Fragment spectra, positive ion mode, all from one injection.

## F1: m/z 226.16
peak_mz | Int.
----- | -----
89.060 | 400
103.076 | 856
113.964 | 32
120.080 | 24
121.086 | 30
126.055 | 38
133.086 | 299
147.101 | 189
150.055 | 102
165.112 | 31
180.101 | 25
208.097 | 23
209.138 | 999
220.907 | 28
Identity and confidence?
Formula: undetermined. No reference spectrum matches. Retention time: 143 s.

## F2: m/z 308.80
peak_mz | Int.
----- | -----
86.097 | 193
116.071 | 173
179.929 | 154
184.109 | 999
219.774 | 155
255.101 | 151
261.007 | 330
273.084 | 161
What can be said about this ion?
Low-mass fragments fit 86.097 C5H12N+. Possible markers: 86.097 (leucine or isoleucine immonium). Formula: undetermined. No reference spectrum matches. Retention time: 148 s.

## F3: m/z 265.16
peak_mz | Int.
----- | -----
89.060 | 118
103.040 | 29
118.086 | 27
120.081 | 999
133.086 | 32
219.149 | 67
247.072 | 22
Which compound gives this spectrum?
Low-mass fragments fit 89.060 C4H9O2+. Formula: undetermined. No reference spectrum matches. Retention time: 149 s.

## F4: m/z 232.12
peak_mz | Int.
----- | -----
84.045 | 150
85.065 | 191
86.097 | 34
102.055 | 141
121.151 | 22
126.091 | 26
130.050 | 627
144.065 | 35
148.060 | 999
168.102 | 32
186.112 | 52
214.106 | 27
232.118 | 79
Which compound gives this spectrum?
Low-mass fragments fit 130.050 C5H8NO3+, 102.055 C4H8NO2+, 85.065 C5H9O+, 84.045 C4H6NO+. Possible markers: 84.045 (glutamate or glutamine fragment). Formula: undetermined. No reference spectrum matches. Retention time: 150 s.

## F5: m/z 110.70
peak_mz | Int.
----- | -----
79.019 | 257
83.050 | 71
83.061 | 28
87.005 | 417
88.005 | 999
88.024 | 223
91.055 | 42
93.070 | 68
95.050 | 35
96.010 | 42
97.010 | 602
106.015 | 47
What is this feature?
Formula: undetermined. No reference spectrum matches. Retention time: 152 s.

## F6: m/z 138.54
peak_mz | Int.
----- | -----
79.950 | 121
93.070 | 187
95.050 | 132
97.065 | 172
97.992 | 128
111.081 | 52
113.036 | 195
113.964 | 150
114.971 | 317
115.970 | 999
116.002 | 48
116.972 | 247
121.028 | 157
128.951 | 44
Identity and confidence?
Formula: undetermined. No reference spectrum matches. Retention time: 156 s.

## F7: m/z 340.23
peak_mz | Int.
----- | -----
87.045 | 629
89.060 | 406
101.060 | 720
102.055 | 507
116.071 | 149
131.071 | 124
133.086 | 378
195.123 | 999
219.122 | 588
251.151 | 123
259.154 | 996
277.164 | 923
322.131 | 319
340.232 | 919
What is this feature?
Low-mass fragments fit 131.071 C6H11O3+, 116.071 C5H10NO2+, 102.055 C4H8NO2+, 101.060 C5H9O2+, 89.060 C4H9O2+, 87.045 C4H7O2+. Possible markers: 89.060 (polyethylene glycol unit). Formula: undetermined. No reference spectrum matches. Retention time: 157 s.

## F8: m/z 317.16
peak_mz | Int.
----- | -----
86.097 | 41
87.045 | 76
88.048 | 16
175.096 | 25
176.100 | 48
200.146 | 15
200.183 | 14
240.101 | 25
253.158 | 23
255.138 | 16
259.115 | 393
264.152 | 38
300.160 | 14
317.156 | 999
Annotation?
Low-mass fragments fit 87.045 C4H7O2+, 86.097 C5H12N+. Formula: undetermined. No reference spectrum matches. Retention time: 157 s.

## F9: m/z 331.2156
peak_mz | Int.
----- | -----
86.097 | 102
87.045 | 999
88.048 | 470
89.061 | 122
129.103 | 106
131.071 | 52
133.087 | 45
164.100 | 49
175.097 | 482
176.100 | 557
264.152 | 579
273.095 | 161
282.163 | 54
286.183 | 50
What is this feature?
Ion formula probably C13H32NO8+. What was isolated is the M+1 isotope of that ion. Retention time: 159 s.

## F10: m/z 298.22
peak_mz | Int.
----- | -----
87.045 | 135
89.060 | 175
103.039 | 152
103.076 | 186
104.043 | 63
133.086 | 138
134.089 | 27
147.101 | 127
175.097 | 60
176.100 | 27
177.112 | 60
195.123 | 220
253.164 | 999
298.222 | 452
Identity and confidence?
Low-mass fragments fit 89.060 C4H9O2+, 87.045 C4H7O2+. Possible markers: 89.060 (polyethylene glycol unit). Formula: undetermined. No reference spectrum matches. Retention time: 161 s.

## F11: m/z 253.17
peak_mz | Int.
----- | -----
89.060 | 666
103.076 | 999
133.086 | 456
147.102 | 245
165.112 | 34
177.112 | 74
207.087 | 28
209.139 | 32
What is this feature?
Low-mass fragments fit 103.076 C5H11O2+, 89.060 C4H9O2+. Possible markers: 89.060 (polyethylene glycol unit). Formula: undetermined. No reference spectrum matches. Retention time: 162 s.

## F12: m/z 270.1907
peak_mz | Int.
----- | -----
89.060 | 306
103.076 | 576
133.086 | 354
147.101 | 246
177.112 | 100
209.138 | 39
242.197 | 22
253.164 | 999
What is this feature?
Formula: undetermined. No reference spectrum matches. Retention time: 162 s.

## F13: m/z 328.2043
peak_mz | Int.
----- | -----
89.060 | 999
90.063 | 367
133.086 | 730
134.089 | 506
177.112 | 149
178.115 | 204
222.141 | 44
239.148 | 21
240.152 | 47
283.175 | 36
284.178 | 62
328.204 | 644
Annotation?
Best structure, with high confidence: heptaethylene glycol, OCCOCCOCCOCCOCCOCCOCCO (C14H30O8, [M+H]+). Class: Organooxygen compounds. What was isolated is the M+1 isotope of that ion. (p = 0.92). Retention time: 163 s.

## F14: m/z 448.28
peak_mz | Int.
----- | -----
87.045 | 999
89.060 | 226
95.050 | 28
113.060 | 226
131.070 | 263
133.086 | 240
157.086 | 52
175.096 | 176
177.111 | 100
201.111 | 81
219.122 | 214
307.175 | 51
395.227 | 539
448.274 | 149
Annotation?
Low-mass fragments fit 89.060 C4H9O2+, 87.045 C4H7O2+. Possible markers: 89.060 (polyethylene glycol unit). Formula: undetermined. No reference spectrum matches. Retention time: 173 s.

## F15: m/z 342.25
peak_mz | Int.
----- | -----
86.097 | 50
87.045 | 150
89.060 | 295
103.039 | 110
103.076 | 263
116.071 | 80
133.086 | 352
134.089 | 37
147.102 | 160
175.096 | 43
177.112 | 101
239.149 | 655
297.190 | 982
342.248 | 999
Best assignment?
Low-mass fragments fit 116.071 C5H10NO2+, 103.076 C5H11O2+, 103.039 C4H7O3+, 89.060 C4H9O2+, 87.045 C4H7O2+, 86.097 C5H12N+. Possible markers: 89.060 (polyethylene glycol unit). Formula: undetermined. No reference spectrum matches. Retention time: 178 s.

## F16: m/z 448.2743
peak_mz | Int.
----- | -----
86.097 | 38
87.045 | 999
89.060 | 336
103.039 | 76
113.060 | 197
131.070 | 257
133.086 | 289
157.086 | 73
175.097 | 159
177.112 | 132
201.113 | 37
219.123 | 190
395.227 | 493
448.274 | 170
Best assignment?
Low-mass fragments fit 113.060 C6H9O2+, 103.039 C4H7O3+, 89.060 C4H9O2+, 87.045 C4H7O2+. Possible markers: 89.060 (polyethylene glycol unit). Formula: undetermined. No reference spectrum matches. Retention time: 180 s.

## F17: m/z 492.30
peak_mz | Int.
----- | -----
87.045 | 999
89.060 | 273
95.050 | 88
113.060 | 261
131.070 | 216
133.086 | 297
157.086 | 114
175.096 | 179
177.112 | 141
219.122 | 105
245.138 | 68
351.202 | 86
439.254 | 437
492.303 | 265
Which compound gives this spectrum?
Low-mass fragments fit 157.086 C8H13O3+, 113.060 C6H9O2+, 95.050 C6H7O+, 89.060 C4H9O2+, 87.045 C4H7O2+. Possible markers: 89.060 (polyethylene glycol unit). Formula: undetermined. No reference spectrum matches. Retention time: 185 s.

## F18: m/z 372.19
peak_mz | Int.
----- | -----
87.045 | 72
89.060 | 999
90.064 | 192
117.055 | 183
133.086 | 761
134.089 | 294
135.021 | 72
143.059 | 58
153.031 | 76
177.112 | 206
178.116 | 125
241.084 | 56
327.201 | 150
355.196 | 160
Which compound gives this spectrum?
Low-mass fragments fit 117.055 C5H9O3+, 89.060 C4H9O2+, 87.045 C4H7O2+. Possible markers: 89.060 (polyethylene glycol unit). Formula: undetermined. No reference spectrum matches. Retention time: 188 s.

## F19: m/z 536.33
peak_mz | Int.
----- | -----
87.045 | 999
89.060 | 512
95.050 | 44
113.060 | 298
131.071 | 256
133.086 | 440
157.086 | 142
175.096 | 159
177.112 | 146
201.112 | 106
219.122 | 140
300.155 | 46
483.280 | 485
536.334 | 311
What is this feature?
Low-mass fragments fit 113.060 C6H9O2+, 89.060 C4H9O2+, 87.045 C4H7O2+. Possible markers: 89.060 (polyethylene glycol unit). Formula: undetermined. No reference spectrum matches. Retention time: 190 s.

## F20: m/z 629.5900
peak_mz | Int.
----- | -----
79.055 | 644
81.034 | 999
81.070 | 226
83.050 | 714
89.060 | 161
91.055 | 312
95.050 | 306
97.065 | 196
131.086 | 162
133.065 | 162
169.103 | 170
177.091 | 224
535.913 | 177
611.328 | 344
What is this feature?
Low-mass fragments fit 131.086 C10H11+, 97.065 C6H9O+, 95.050 C6H7O+, 91.055 C7H7+, 89.060 C4H9O2+, 83.050 C5H7O+, 81.070 C6H9+, 81.034 C5H5O+, 79.055 C6H7+. Possible markers: 91.055 (benzyl or tropylium), 89.060 (polyethylene glycol unit). Formula: undetermined. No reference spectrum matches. Retention time: 200 s.

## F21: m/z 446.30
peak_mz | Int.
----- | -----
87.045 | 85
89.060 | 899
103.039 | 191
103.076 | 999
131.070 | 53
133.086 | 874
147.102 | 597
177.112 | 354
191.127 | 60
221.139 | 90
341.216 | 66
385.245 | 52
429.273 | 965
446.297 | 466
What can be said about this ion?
Low-mass fragments fit 103.076 C5H11O2+, 103.039 C4H7O3+, 89.060 C4H9O2+, 87.045 C4H7O2+. Possible markers: 89.060 (polyethylene glycol unit). Formula: undetermined. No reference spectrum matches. Retention time: 201 s.

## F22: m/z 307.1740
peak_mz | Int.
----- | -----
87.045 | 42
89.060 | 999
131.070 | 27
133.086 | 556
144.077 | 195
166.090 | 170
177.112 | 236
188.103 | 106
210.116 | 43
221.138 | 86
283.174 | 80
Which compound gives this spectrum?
Low-mass fragments fit 89.060 C4H9O2+. Possible markers: 89.060 (polyethylene glycol unit). Formula: undetermined. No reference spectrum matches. Retention time: 202 s.

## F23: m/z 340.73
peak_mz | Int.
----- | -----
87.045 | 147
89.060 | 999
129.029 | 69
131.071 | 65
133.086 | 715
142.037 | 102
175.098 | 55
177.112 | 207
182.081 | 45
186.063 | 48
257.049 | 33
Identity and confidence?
Low-mass fragments fit 131.071 C6H11O3+, 89.060 C4H9O2+, 87.045 C4H7O2+. Possible markers: 89.060 (polyethylene glycol unit). Formula: undetermined. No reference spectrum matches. Retention time: 207 s.

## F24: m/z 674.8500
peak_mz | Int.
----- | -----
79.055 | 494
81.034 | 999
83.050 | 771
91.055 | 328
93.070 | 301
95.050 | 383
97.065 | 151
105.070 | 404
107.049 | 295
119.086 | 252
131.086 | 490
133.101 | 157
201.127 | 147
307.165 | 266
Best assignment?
Low-mass fragments fit 131.086 C10H11+, 119.086 C9H11+, 105.070 C8H9+, 97.065 C6H9O+, 95.050 C6H7O+, 93.070 C7H9+, 91.055 C7H7+, 83.050 C5H7O+, 81.034 C5H5O+, 79.055 C6H7+. Possible markers: 91.055 (benzyl or tropylium). Formula: undetermined. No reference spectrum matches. Retention time: 213 s.

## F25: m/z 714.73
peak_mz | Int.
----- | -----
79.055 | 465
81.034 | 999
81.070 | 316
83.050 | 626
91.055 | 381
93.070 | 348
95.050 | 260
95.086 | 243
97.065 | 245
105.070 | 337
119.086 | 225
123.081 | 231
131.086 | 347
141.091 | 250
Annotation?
Low-mass fragments fit 131.086 C10H11+, 119.086 C9H11+, 105.070 C8H9+, 97.065 C6H9O+, 95.086 C7H11+, 95.050 C6H7O+, 93.070 C7H9+, 91.055 C7H7+, 83.050 C5H7O+, 81.070 C6H9+, 81.034 C5H5O+, 79.055 C6H7+. Possible markers: 91.055 (benzyl or tropylium). Formula: undetermined. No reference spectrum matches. Retention time: 219 s.

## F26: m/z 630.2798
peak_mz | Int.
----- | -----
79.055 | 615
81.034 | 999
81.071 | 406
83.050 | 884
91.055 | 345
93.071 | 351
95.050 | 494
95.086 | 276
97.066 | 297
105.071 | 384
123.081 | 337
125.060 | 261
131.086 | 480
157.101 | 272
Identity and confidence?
Low-mass fragments fit 157.101 C12H13+, 131.086 C10H11+, 125.060 C7H9O2+, 123.081 C8H11O+, 105.071 C8H9+, 97.066 C6H9O+, 95.086 C7H11+, 95.050 C6H7O+, 93.071 C7H9+, 91.055 C7H7+, 83.050 C5H7O+, 81.071 C6H9+, 81.034 C5H5O+, 79.055 C6H7+. Possible markers: 91.055 (benzyl or tropylium). Formula: undetermined. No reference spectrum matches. Retention time: 220 s.

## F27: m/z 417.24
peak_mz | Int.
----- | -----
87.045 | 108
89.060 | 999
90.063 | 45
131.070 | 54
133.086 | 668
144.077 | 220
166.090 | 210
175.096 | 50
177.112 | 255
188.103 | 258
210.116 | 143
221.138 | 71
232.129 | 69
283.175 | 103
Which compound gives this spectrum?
Low-mass fragments fit 89.060 C4H9O2+, 87.045 C4H7O2+. Possible markers: 89.060 (polyethylene glycol unit). Formula: undetermined. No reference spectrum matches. Retention time: 221 s.

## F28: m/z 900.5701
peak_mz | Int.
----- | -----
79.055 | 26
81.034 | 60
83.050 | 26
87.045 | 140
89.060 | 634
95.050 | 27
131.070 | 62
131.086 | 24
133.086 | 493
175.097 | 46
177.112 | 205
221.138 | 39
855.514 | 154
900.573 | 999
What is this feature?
Low-mass fragments fit 89.060 C4H9O2+, 87.045 C4H7O2+, 81.034 C5H5O+. Possible markers: 89.060 (polyethylene glycol unit). Formula: undetermined. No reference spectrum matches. Retention time: 225 s.

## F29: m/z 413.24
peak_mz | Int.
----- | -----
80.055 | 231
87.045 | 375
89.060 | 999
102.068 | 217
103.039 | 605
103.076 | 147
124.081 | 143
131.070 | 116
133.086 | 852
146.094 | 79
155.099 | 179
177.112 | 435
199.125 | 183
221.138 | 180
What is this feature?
Reads as magnesium adduct ion (MgC15H39N3O6S+). (p = 0.61). Retention time: 225 s.

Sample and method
Species: Homo sapiens
MS platform: Q Exactive
Study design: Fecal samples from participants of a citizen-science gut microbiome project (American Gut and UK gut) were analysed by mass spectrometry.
This injection: method: Q Exactive; material: feces
Project: AMG SeedGrant
Tags: fecal, American gut, uk gut
